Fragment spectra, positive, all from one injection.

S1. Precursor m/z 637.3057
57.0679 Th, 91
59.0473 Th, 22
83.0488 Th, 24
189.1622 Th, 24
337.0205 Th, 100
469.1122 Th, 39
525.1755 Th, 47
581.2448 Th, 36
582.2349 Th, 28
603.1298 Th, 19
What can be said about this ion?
Ion formula probably C23H46N6NaO13+. A better scan would help confirm this. Estimated probability 0.79. Observed at 5.0 min.
Chance of each structure for C23H46N6O13 [M+Na]+: Neomycin, NCC1OC(OC2C(CO)OC(OC3C(O)C(N)CC(N)C3OC3OC(CN)C(O)C(O)C3N)C2O)C(N)C(O)C1O, p=0.19 | other, p=0.81
Peaks: 83.0488 C5H7O+ | 469.1122 C11H22N6NaO13+ (C12H24 lost) | 525.1755 C15H30N6NaO13+ (C8H16 lost)

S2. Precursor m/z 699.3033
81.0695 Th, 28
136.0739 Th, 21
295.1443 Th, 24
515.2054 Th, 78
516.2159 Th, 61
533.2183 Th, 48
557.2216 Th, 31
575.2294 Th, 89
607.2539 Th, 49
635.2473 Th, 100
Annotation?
Ion C38H43N4O9+, likely [M+H]+ of C38H42N4O9; structure open. A better scan would help confirm this. Estimated probability 0.71. Observed at 5.1 min.
Chance of each structure for C38H42N4O9 [M+H]+: COC(=O)CCC1=C(CC(=O)OC)C2=NC1=CC1=NC(=CC3=NC(=CC4=C(O)C(C)(C)C(=C2)N4)C(C)=C3C)C(CC(=O)OC)=C1CCC(=O)OC, p=0.10 | COC(=O)CCC1=C(CC(=O)OC)C2=NC1=CC1=NC(=CC3=C(O)C(C)(C)C(=CC4=NC(=C2)C(C)=C4C)N3)C(CC(=O)OC)=C1CCC(=O)OC, p=0.09 | COC(=O)CCC1=C(CC(=O)OC)C2=NC1=CC1=NC(=CC3=C(O)C(C)(C)C(=N3)C=c3[nH]c(c(C)c3C)=C2)C(CC(=O)OC)=C1CCC(=O)OC, p=0.08 | COC(=O)CCC1=C(CC(=O)OC)C2=NC1=CC1=NC(=CC3=NC(=C(O)C3(C)C)C=c3[nH]c(c(C)c3C)=C2)C(CC(=O)OC)=C1CCC(=O)OC, p=0.07 | COC(=O)CCC1=C(CC(=O)OC)c2cc3[nH]c(cc4nc(cc5[nH]c(cc1n2)c(CCC(=O)OC)c5CC(=O)OC)C(=O)C4(C)C)c(C)c3C, p=0.06 | other, p=0.60
Peaks: 81.0695 C6H9+ | 136.0739 C6H8N4+• | 295.1443 C18H19N2O2+ | 515.2054 C31H31O7+ (C7H12N4O2 lost) | 516.2159 C34H30NO4+ (C4H13N3O5 lost) | 557.2216 C27H33N4O9+ (C11H10 lost) | 607.2539 C35H35N4O6+ (C3H8O3 lost) | 635.2473 C36H35N4O7+ (C2H8O2 lost)

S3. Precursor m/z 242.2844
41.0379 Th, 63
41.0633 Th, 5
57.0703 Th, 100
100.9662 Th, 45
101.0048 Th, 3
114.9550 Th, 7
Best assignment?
The ion is C16H36N+. Class: Organonitrogen compounds. A better scan would help confirm this. Estimated probability 0.97. Observed at 5.1 min.
Peaks: 41.0379 C3H5+ | 57.0703 C4H9+ (C12H27N lost)

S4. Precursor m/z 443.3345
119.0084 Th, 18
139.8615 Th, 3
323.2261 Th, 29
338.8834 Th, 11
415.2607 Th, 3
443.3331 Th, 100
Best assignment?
Ion formula probably C23H48NaO6+. A better scan would help confirm this. Observed at 5.2 min.

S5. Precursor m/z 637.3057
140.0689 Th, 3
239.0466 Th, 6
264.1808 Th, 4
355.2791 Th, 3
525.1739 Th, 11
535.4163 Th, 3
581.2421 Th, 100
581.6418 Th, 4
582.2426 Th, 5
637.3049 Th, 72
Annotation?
Ion formula probably C23H46N6NaO13+. A better scan would help confirm this. Observed at 5.0 min.

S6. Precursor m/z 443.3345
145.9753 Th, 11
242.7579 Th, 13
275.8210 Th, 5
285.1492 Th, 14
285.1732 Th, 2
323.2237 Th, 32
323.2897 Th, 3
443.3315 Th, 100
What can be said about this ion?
Ion formula probably C23H48NaO6+. A better scan would help confirm this. Observed at 5.1 min.

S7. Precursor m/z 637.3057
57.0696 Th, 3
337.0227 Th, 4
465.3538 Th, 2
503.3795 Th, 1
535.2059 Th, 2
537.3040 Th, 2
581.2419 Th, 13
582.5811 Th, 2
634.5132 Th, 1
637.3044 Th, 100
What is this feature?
Ion formula probably C23H46N6NaO13+. A better scan would help confirm this. Observed at 5.0 min.

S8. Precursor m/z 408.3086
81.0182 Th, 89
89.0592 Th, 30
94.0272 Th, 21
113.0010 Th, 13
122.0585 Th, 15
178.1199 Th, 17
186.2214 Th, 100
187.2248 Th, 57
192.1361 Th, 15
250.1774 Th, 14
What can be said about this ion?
By mass alone: 89.0592 C4H9O2+. Observed at 5.1 min.

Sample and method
Organism or sample type: Thapsia garganica
Preparation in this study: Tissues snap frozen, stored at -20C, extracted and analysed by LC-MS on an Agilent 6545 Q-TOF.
Dataset: Thapsia Chemical Defense
